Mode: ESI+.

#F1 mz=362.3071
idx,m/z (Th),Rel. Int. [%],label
1,58.0657,18,C3H8N+
2,67.0547,5,C5H7+
3,71.0495,9,C4H7O+
4,81.0702,7,C6H9+
5,90.9768,17,
6,91.0544,50,C7H7+
7,92.0577,3,
8,93.0700,3,C7H9+
9,95.0857,4,C7H11+
10,97.1014,3,C7H13+
11,107.0858,3,C8H11+
12,109.1015,6,C8H13+
13,123.1171,3,C9H15+
14,125.0965,3,C8H13O+
15,149.1329,3,C11H17+
16,155.1070,7,C9H15O2+
17,155.1434,6,C10H19O+
18,158.9644,8,
19,173.1176,6,
20,195.1387,2,C12H19O2+
21,226.9517,2,
22,227.1646,2,
23,270.2432,24,C16H32NO2+ (loss of C7H8)
24,271.2466,4,
25,277.2165,4,C18H29O2+ (loss of C5H11N)
26,301.1804,6,
27,347.1860,5,
28,362.3059,100,C23H40NO2+ precursor
Call: Tentatively C[N+](C)(CCCCCCCCCCCCCC(=O)O)Cc1ccccc1 or a related isomer (C23H40NO2, [M]+).
Ranked candidates for C23H40NO2 [M]+: 0.65 C[N+](C)(CCCCCCCCCCCCCC(=O)O)Cc1ccccc1 | 0.35 something else

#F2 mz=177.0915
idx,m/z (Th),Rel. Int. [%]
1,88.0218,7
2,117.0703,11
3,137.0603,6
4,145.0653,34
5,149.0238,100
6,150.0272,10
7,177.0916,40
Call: Composition C11H13O2+; not identified further. Some main peaks are unassigned, so the spectrum may be mixed.

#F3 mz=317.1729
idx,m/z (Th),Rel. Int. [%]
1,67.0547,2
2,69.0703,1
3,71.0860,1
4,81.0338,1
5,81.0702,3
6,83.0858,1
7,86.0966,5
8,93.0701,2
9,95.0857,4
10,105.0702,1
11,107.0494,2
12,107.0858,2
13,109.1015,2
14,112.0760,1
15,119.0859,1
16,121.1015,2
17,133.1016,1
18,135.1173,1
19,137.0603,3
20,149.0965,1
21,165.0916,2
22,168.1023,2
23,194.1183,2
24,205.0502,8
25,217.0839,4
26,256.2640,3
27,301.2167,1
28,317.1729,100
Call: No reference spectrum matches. Formula: undetermined. Small ions: 165.0916 C10H13O2+, 149.0965 C10H13O+, 137.0603 C8H9O2+, 135.1173 C10H15+, 133.1016 C10H13+, 121.1015 C9H13+, 119.0859 C9H11+, 112.0760 C6H10NO+, 109.1015 C8H13+, 107.0858 C8H11+, 107.0494 C7H7O+, 105.0702 C8H9+, 95.0857 C7H11+, 93.0701 C7H9+, 86.0966 C5H12N+, 83.0858 C6H11+, 81.0702 C6H9+, 81.0338 C5H5O+, 71.0860 C5H11+, 69.0703 C5H9+, 67.0547 C5H7+.

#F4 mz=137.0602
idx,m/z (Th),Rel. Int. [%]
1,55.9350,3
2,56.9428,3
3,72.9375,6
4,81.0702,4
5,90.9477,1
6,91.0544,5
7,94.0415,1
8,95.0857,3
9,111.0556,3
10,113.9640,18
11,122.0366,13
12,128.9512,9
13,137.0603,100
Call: Composition C8H9O2+; not identified further. Possibly formed in the source.

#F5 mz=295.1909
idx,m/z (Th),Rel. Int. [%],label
1,67.0547,7,C5H7+
2,69.0703,4,
3,81.0702,12,C6H9+
4,83.0858,5,C6H11+
5,90.9768,14,
6,93.0701,5,C7H9+
7,95.0857,9,C7H11+
8,107.0858,6,C8H11+
9,109.1015,6,C8H13+
10,111.0443,9,C6H7O2+
11,111.0807,4,
12,121.1015,9,C9H13+
13,133.1016,5,C10H13+
14,135.1172,9,C10H15+
15,137.0602,100,C8H9O2+
16,138.0635,9,
17,145.0652,7,C10H9O+
18,147.1172,6,C11H15+
19,158.9643,5,
20,161.0963,4,
21,177.0915,20,C11H13O2+
22,203.1800,5,C15H23+ (loss of C2H4O4)
23,231.1747,8,C16H23O+ (loss of CH2O2 + H2O)
24,249.1852,7,C16H25O2+ (loss of CH2O2)
25,277.1802,28,C17H25O3+ (loss of H2O)
26,277.2165,12,
27,278.1837,7,
28,295.1905,5,C17H27O4+ precursor
Call: Tentatively 6-Gingerol, CCCCCC(O)CC(=O)CCc1ccc(O)c(OC)c1 or a related isomer (C17H26O4, [M+H]+).
Ranked candidates for C17H26O4 [M+H]+: 0.36 6-Gingerol, CCCCCC(O)CC(=O)CCc1ccc(O)c(OC)c1 | 0.04 Nordihydrocapsiate, COc1cc(COC(=O)CCCCCC(C)C)ccc1O | 0.60 something else

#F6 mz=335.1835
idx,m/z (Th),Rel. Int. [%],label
1,67.0547,3,C5H7+
2,69.0703,1,C5H9+
3,71.0859,1,C5H11+
4,79.0546,2,C6H7+
5,81.0338,4,C5H5O+
6,81.0701,5,C6H9+
7,83.0858,1,C6H11+
8,90.9768,1,
9,91.0544,1,C7H7+
10,93.0701,3,C7H9+
11,95.0493,1,C6H7O+
12,95.0857,5,C7H11+
13,99.0806,1,C6H11O+
14,105.0702,14,C8H9+
15,107.0858,3,C8H11+
16,109.1015,2,C8H13+
17,119.0859,2,C9H11+
18,121.1016,3,C9H13+
19,131.0860,1,C10H11+
20,133.1017,2,C10H13+
21,135.1173,2,C10H15+
22,137.0602,1,C8H9O2+
23,145.1016,1,C11H13+
24,147.1173,1,C11H15+
25,159.1171,1,C12H15+
26,161.1328,1,C12H17+
27,317.2479,1,
28,335.1834,100,C17H28NaO5+ precursor
Call: C17H28NaO5+; most likely C17H28O5 as [M+Na]+. No structure assigned.

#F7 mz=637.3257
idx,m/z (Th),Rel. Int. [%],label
1,166.0502,2,
2,180.1022,31,C10H14NO2+
3,181.1056,3,
4,224.0659,4,
5,257.1654,2,
6,301.1547,2,
7,315.1682,3,
8,345.1447,100,C18H21N2O5+
9,346.1481,22,
Call: Ion formula probably C34H45N4O8+.

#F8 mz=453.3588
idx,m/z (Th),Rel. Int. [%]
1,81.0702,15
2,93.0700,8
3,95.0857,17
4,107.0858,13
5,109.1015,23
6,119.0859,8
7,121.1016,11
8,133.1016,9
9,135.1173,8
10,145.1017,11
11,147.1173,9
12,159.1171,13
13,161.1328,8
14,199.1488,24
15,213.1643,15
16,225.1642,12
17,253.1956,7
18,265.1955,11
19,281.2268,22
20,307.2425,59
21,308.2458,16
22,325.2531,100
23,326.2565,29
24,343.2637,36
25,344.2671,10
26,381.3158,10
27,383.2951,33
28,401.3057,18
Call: Composition C27H49O5+; not identified further. Some main peaks are unassigned, so the spectrum may be mixed.

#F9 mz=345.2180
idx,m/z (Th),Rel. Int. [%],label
1,67.0547,6,C5H7+
2,69.0703,5,C5H9+
3,77.0059,9,
4,81.0701,9,C6H9+
5,83.0857,3,
6,93.0701,3,
7,94.0324,4,
8,95.0857,11,C7H11+
9,107.0858,4,C8H11+
10,109.1015,7,C8H13+
11,119.0859,4,C9H11+
12,121.1016,6,C9H13+
13,146.0605,23,C9H8NO+
14,147.0558,29,C8H7N2O+
15,161.0712,5,C9H9N2O+
16,162.0553,4,
17,172.0397,3,
18,180.1024,3,
19,205.0613,4,
20,206.0694,10,C10H10N2O3+•
21,207.0767,5,C10H11N2O3+
22,219.0768,13,C11H11N2O3+
23,245.1516,3,
24,284.2013,28,C19H26NO+ (loss of CH3NO2)
25,285.1963,97,C18H25N2O+ (loss of C2H4O2)
26,286.1999,21,
27,293.2115,5,
28,345.2179,100,C20H29N2O3+ precursor
Call: C20H29N2O3+; most likely C20H28N2O3 as [M+H]+. No structure assigned.

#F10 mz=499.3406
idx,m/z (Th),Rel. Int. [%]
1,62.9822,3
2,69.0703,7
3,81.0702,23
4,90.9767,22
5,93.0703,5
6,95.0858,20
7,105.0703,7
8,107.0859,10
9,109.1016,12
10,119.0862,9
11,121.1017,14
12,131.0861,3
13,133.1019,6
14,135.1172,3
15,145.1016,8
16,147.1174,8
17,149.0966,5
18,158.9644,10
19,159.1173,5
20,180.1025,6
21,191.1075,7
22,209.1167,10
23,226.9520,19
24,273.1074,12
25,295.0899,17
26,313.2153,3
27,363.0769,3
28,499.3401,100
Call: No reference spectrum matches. Formula: undetermined. Small ions: 159.1173 C12H15+, 149.0966 C10H13O+, 147.1174 C11H15+, 145.1016 C11H13+, 135.1172 C10H15+, 133.1019 C10H13+, 131.0861 C10H11+, 121.1017 C9H13+, 119.0862 C9H11+, 109.1016 C8H13+, 107.0859 C8H11+, 105.0703 C8H9+, 95.0858 C7H11+, 93.0703 C7H9+, 81.0702 C6H9+, 69.0703 C5H9+.

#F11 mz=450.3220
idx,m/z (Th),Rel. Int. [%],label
1,76.0397,19,C2H6NO2+
2,81.0702,19,C6H9+
3,85.0651,9,C5H9O+
4,93.0702,10,C7H9+
5,95.0857,18,C7H11+
6,99.0807,10,C6H11O+
7,105.0702,9,C8H9+
8,107.0859,15,C8H11+
9,109.1015,14,C8H13+
10,119.0860,11,C9H11+
11,121.1017,14,C9H13+
12,133.1018,14,C10H13+
13,135.1173,15,C10H15+
14,145.1017,11,C11H13+
15,147.1174,10,C11H15+
16,149.1330,8,C11H17+
17,158.0815,9,C7H12NO3+
18,159.1171,12,C12H15+
19,160.0760,100,C10H10NO+
20,161.1328,16,C12H17+
21,175.1488,8,C13H19+
22,180.1025,8,C10H14NO2+
23,201.1648,9,C15H21+
24,215.1799,13,C16H23+
25,321.2585,14,C24H33+
26,339.2689,17,C24H35O+
27,414.3011,52,C26H40NO3+ (loss of 2 H2O)
28,415.3048,12,
Call: Likely Glycoursodeoxycholic acid, CC(CCC(=O)NCC(=O)O)C1CCC2C3C(O)CC4CC(O)CCC4(C)C3CCC12C or a close isomer (C26H43NO5, [M+H]+). Class: Steroids and steroid derivatives.
Ranked candidates for C26H43NO5 [M+H]+: 0.08 glycodeoxycholic acid, CC(CCC(=O)NCC(=O)O)C1CCC2C3CCC4CC(O)CCC4(C)C3CC(O)C12C | 0.04 Glycoursodeoxycholic acid, CC(CCC(=O)NCC(=O)O)C1CCC2C3C(O)CC4CC(O)CCC4(C)C3CCC12C | 0.88 something else

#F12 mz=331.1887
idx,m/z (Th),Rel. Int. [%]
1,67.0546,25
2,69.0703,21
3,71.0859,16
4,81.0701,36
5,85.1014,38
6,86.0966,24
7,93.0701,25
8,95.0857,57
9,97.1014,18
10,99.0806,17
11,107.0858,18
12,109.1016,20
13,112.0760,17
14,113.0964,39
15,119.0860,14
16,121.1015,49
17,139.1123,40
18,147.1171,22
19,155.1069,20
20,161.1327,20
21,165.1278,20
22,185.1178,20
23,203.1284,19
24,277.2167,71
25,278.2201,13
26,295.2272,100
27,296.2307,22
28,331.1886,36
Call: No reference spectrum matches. Formula: undetermined. Small ions: 165.1278 C11H17O+, 161.1327 C12H17+, 155.1069 C9H15O2+, 147.1171 C11H15+, 139.1123 C9H15O+, 121.1015 C9H13+, 119.0860 C9H11+, 113.0964 C7H13O+, 112.0760 C6H10NO+, 109.1016 C8H13+, 107.0858 C8H11+, 99.0806 C6H11O+, 97.1014 C7H13+, 95.0857 C7H11+, 93.0701 C7H9+, 86.0966 C5H12N+, 85.1014 C6H13+, 81.0701 C6H9+, 71.0859 C5H11+, 69.0703 C5H9+, 67.0546 C5H7+.

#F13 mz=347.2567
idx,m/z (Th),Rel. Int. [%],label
1,64.9779,2,
2,67.0547,3,C5H7+
3,69.0703,3,C5H9+
4,81.0702,6,C6H9+
5,85.1014,7,C6H13+
6,91.0544,6,C7H7+
7,93.0701,4,C7H9+
8,95.0857,8,C7H11+
9,107.0858,3,C8H11+
10,109.1015,2,C8H13+
11,113.0964,9,C7H13O+
12,119.0860,5,C9H11+
13,121.1016,8,C9H13+
14,135.1173,2,C10H15+
15,139.1123,6,C9H15O+
16,147.1173,4,C11H15+
17,165.1278,5,C11H17O+
18,183.1386,2,C11H19O2+
19,185.1179,6,C10H17O3+
20,203.1286,2,
21,211.1335,3,C12H19O3+
22,212.2016,2,
23,256.2639,2,
24,277.2168,18,C18H29O2+ (loss of C2H7NaO)
25,295.2273,35,C18H31O3+ (loss of C2H5Na)
26,296.2308,4,
27,313.2380,2,
28,347.2564,100,C20H36NaO3+ precursor
Call: Ion formula probably C20H36NaO3+.

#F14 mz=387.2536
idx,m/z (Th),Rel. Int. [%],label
1,67.0547,50,C5H7+
2,79.0546,31,C6H7+
3,81.0338,93,C5H5O+
4,81.0702,70,C6H9+
5,83.0858,28,C6H11+
6,89.0599,65,
7,93.0701,45,C7H9+
8,95.0857,41,C7H11+
9,105.0701,27,C8H9+
10,107.0858,42,C8H11+
11,109.1016,43,C8H13+
12,119.0860,39,C9H11+
13,121.0653,33,C8H9O+
14,121.1015,41,C9H13+
15,131.0861,40,C10H11+
16,133.0864,35,
17,133.1017,39,C10H13+
18,135.1174,28,C10H15+
19,145.1016,30,C11H13+
20,159.1173,32,C12H15+
21,193.1232,31,C12H17O2+
22,195.1388,100,C12H19O2+
23,217.1589,43,C15H21O+
24,235.1699,31,C15H23O2+
25,311.2009,31,C21H27O2+ (loss of C3H8O2)
26,317.2482,52,C21H33O2+ (loss of C3H2O2)
27,369.2429,89,C24H33O3+ (loss of H2O)
28,370.2466,29,
Call: C24H35O4+; most likely C24H34O4 as [M+H]+. No structure assigned.

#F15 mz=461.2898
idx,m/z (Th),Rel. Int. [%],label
1,81.0702,9,C6H9+
2,93.0701,5,C7H9+
3,95.0857,9,C7H11+
4,99.0443,6,C5H7O2+
5,107.0858,6,C8H11+
6,109.1015,5,C8H13+
7,119.0860,5,C9H11+
8,121.1016,8,C9H13+
9,131.0861,4,C10H11+
10,133.1017,6,C10H13+
11,135.1174,4,
12,145.1017,5,C11H13+
13,147.1174,4,
14,149.0965,7,C10H13O+
15,157.1015,6,C12H13+
16,159.1172,4,C12H15+
17,195.1388,11,C12H19O2+
18,235.1697,9,C15H23O2+
19,251.1799,30,C19H23+
20,252.1835,5,
21,253.1955,6,C19H25+
22,269.1905,100,C19H25O+
23,270.1940,23,
24,271.2063,10,C19H27O+
25,287.2012,5,C19H27O2+
26,289.2168,7,C19H29O2+
27,393.2618,12,
28,461.2886,17,C27H41O6+ precursor
Call: Ion formula probably C27H41O6+. This spectrum alone may not be enough to confirm it.

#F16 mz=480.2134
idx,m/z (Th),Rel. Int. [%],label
1,67.0548,2,
2,69.0704,5,C5H9+
3,81.0702,14,C6H9+
4,93.0702,4,C7H9+
5,95.0857,10,C7H11+
6,105.0702,2,
7,107.0859,5,C8H11+
8,109.1015,9,C8H13+
9,119.0860,4,
10,121.1016,6,C9H13+
11,133.1017,5,C10H13+
12,135.1174,3,
13,145.1018,3,
14,147.1174,2,
15,149.0965,27,C10H13O+
16,189.1281,8,C13H17O+
17,271.1447,11,C16H19N2O2+
18,273.1239,20,C15H17N2O3+
19,299.1395,100,C17H19N2O3+
20,300.1430,17,
21,330.1605,3,
22,392.1974,8,C23H26N3O3+ (loss of C3H4O3)
23,452.2187,37,C25H30N3O5+ (loss of CO)
24,453.2219,9,
25,462.2031,52,C26H28N3O5+ (loss of H2O)
26,463.2064,16,
27,480.2137,52,C26H30N3O6+ precursor
Call: Ion formula probably C26H30N3O6+.
Ranked candidates for C26H29N3O6 [M+H]+: 0.05 C=CC1=C(C)C(=Cc2[nH]c(Cc3[nH]c(C=O)c(C)c3CCC(=O)O)c(CCC(=O)O)c2C)NC1=O | 0.05 C=CC1=C(C)C(=O)NC1=Cc1[nH]c(Cc2[nH]c(C=O)c(C)c2CCC(=O)O)c(CCC(=O)O)c1C | 0.90 something else

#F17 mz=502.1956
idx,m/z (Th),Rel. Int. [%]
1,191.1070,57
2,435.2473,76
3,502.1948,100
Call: Ion formula probably C26H29N3NaO6+. Another ion of the same compound would help confirm this.

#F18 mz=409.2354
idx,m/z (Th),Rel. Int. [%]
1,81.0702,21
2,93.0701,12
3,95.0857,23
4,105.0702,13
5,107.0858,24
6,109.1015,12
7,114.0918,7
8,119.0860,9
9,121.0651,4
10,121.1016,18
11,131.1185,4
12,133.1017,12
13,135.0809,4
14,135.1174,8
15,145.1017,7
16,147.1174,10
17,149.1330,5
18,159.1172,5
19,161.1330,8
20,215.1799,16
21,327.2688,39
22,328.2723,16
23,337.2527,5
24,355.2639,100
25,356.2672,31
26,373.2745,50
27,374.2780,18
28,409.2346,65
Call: Ion formula probably C24H34NaO4+.

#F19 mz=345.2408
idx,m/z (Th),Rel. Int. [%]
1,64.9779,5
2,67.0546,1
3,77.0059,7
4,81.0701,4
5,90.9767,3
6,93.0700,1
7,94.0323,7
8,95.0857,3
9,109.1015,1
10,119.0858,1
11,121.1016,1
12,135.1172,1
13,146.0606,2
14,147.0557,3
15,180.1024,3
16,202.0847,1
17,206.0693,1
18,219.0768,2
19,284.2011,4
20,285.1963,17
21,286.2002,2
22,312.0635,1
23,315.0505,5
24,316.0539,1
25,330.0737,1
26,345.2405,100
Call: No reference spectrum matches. Formula: undetermined. Small ions: 121.1016 C9H13+, 119.0858 C9H11+, 109.1015 C8H13+, 95.0857 C7H11+, 93.0700 C7H9+, 81.0701 C6H9+.
